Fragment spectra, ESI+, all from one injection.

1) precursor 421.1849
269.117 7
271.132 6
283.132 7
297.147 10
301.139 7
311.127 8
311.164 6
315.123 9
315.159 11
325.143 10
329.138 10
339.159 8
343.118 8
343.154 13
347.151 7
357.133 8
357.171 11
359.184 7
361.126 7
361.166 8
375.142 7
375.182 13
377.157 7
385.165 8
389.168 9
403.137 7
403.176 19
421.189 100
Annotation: Mass differences fit C2H6O to 375.142. tR 330 s.

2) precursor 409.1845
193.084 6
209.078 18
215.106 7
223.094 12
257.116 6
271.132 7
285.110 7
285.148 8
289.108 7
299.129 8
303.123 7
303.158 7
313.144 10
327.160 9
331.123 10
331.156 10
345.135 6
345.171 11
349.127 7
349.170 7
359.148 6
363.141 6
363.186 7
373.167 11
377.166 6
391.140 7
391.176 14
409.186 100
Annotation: Ion formula probably C21H29O8+. Another ion of the same compound would help confirm this. tR 332 s.

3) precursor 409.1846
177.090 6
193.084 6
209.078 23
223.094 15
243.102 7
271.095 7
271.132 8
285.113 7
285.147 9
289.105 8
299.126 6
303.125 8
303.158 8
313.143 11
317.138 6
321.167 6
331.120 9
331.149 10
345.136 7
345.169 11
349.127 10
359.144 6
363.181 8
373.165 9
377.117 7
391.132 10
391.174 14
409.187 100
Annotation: Mass differences fit H2O to 391.174, CH2O2 + H2O to 345.169. tR 333 s.

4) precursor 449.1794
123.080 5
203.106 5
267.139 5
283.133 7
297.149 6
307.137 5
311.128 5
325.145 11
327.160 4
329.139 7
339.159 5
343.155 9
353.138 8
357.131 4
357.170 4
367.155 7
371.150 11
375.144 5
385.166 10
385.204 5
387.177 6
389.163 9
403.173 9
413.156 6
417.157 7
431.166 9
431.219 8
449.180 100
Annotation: Ion formula C23H29O9+; adduct and structure open. A better scan would help confirm this. tR 334 s.

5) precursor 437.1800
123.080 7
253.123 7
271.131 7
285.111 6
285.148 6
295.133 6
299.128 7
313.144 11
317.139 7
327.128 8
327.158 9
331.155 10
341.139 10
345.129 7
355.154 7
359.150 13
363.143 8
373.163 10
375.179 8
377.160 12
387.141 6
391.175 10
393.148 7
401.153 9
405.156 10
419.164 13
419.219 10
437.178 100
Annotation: Ion formula C22H29O9+; adduct and structure open. A better scan would help confirm this. tR 338 s.

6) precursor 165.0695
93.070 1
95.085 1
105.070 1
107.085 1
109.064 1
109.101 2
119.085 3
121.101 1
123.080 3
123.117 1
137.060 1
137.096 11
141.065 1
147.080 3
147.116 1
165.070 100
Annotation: Not annotated. tR 338 s.

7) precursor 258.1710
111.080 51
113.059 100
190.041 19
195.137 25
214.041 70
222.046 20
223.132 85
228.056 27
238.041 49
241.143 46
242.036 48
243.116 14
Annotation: By mass alone: 113.059 C6H9O2+, 111.080 C7H11O+. tR 342 s.

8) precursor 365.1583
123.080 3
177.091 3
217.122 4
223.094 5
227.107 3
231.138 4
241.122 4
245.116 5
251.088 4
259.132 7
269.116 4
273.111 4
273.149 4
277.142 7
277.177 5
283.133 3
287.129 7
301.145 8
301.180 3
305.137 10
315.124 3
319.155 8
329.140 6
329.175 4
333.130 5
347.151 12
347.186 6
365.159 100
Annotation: Ion formula C19H25O7+; adduct and structure open. A better scan would help confirm this. tR 344 s.

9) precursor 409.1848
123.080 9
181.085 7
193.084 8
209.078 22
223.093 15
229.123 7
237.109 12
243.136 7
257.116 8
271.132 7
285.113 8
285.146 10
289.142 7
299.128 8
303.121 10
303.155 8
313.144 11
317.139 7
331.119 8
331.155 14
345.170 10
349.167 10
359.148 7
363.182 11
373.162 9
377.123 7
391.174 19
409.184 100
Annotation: C21H29O8+; most likely C21H28O8 as [M+H]+. No structure assigned. tR 346 s.

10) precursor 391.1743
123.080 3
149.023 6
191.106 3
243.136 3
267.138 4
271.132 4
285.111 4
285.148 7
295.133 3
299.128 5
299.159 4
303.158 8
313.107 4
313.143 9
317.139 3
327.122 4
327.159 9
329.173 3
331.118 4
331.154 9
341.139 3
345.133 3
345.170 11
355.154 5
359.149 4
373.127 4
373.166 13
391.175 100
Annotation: C21H27O7+; most likely C21H26O7 as [M+H]+. No structure assigned. tR 346 s.

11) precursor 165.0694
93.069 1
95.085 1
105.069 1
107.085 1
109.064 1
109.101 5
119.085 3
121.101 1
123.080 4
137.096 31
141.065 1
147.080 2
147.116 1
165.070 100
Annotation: Not annotated. tR 349 s.

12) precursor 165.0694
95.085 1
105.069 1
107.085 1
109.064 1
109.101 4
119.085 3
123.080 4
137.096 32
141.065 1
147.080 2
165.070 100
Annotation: Unassigned. tR 351 s.

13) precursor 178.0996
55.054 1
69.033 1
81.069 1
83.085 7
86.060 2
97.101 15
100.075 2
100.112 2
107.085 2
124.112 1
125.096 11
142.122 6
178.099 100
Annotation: Tentatively 8-chlorooctanamide, NC(=O)CCCCCCCCl (C8H16ClNO, [M+H]+). Likely class: Fatty Acyls. tR 352 s.
Structure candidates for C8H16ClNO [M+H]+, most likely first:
8-chlorooctanamide, NC(=O)CCCCCCCCl, p=64%
none of these, p=36%
Peak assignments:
m/z 55.054 C4H7+
m/z 69.033 C4H5O+
m/z 81.069 C6H9+
m/z 83.085 C6H11+
m/z 86.060 C4H8NO+
m/z 97.101 C7H13+
m/z 100.075 C5H10NO+
m/z 100.112 C6H14N+
m/z 124.112 C8H14N+
m/z 142.122 C8H16NO+
m/z 178.099 precursor

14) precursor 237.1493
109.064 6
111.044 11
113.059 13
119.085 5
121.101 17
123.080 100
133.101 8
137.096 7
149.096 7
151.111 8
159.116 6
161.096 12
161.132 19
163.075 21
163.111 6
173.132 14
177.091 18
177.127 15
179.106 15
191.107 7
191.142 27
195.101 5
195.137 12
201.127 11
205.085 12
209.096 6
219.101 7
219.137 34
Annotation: Mass differences fit H2O to 219.137, C2H2O to 195.137, CH2O2 to 191.142, CH2O2 + H2O to 173.132. By mass alone: 173.132 C13H17+, 163.111 C11H15O+, 161.132 C12H17+, 159.116 C12H15+, 151.111 C10H15O+, 149.096 C10H13O+, 137.096 C9H13O+, 133.101 C10H13+, 123.080 C8H11O+, 121.101 C9H13+, 119.085 C9H11+, 113.059 C6H9O2+, 111.044 C6H7O2+, 109.064 C7H9O+. tR 353 s.

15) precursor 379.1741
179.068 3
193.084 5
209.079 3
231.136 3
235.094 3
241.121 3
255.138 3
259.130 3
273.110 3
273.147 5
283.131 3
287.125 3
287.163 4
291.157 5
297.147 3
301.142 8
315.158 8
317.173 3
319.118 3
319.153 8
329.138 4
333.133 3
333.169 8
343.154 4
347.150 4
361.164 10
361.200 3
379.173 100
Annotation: C20H27O7+; most likely C20H26O7 as [M+H]+. No structure assigned. tR 354 s.
Peak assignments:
m/z 241.121 C16H17O2+
m/z 255.138 C17H19O2+
m/z 273.110 C16H17O4+
m/z 273.147 C17H21O3+
m/z 283.131 C18H19O3+
m/z 287.163 C18H23O3+
m/z 291.157 C17H23O4+
m/z 297.147 C19H21O3+
m/z 301.142 C18H21O4+
m/z 315.158 C19H23O4+
m/z 317.173 C19H25O4+
m/z 319.153 C18H23O5+
m/z 333.169 C19H25O5+
m/z 361.164 C20H25O6+
m/z 379.173 precursor

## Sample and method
Source given for the study: environmental samples
Instrument: Q Exactive
Material: deep seawater dissolved organic matter
Setting: GOSHIP cruise, Pacific, deep water (>500 m)
Data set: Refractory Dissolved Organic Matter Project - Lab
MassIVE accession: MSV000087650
